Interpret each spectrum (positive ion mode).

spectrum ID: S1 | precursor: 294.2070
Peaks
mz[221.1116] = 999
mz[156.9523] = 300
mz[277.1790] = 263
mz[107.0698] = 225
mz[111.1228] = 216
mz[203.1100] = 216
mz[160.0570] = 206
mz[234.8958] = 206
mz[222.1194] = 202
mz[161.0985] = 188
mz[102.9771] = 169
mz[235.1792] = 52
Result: Ion formula C17H28NO3+; adduct and structure open. Much of the strong signal is not assigned to this ion. RT 88 s.

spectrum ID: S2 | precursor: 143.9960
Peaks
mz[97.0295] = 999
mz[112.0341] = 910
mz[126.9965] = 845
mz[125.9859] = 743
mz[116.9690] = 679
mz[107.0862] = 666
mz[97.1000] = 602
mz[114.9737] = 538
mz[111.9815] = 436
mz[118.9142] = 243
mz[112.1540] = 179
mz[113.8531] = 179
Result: Precursor loses H2O to 125.9859. No confident formula. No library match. RT 105 s.

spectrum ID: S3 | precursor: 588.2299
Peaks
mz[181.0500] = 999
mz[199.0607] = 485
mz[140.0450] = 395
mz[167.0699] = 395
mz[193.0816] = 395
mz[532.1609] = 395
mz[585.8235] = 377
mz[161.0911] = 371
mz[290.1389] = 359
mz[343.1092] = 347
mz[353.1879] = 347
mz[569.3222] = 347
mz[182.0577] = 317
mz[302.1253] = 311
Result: Best ion formula, uncertain: C26H38NO14+. RT 165 s.
Peak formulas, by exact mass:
- 167.0699 = C9H11O3+
- 181.0500 = C9H9O4+
- 199.0607 = C9H11O5+
- 290.1389 = C16H20NO4+
- 302.1253 = C13H20NO7+
- 532.1609 = C22H30NO14+ (loss of C4H8)

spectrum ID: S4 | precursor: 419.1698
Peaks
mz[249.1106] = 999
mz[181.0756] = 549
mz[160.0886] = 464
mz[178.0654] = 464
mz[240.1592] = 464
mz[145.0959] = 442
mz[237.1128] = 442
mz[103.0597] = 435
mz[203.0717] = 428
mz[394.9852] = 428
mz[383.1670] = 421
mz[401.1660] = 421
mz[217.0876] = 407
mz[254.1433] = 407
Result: Small ions: 145.0959 C6H13N2O2+. No confident formula. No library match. RT 168 s.

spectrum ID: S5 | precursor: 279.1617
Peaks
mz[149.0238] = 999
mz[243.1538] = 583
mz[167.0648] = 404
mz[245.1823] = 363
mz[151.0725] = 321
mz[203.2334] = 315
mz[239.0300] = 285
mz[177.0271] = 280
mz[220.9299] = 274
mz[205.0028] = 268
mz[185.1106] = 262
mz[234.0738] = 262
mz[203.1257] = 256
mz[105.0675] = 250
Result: Best ion formula, uncertain: C16H23O4+. A better scan would help confirm this. Much of the strong signal is not assigned to this ion. RT 207 s.

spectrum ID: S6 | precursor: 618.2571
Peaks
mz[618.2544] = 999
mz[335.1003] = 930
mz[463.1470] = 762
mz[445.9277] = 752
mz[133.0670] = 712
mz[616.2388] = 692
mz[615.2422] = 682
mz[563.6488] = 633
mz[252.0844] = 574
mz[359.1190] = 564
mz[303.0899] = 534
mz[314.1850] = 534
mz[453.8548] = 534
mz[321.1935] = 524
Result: No confident formula. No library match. RT 224 s.

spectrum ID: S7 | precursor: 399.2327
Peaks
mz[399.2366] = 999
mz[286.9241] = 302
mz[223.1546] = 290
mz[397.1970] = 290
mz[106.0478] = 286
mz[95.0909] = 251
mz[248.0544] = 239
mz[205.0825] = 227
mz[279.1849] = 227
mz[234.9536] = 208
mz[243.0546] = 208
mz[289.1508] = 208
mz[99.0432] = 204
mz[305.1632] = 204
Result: No confident formula. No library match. RT 243 s.

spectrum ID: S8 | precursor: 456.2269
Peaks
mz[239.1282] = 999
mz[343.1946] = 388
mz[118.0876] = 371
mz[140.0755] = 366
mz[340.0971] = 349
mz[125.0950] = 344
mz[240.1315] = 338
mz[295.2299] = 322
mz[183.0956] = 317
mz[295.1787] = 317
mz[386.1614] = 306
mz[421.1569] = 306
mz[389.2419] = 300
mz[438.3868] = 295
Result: Small ions: 118.0876 C5H12NO2+. No confident formula. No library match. RT 266 s.

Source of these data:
Sample origin: Homo sapiens
Acquired on: maXis
Sample: time: week 6.5; treatment: common beauty products applied; material: skin swab, Arm; clinical group: healthy; method: C18 positive ESI, maXis Q-TOF
Title: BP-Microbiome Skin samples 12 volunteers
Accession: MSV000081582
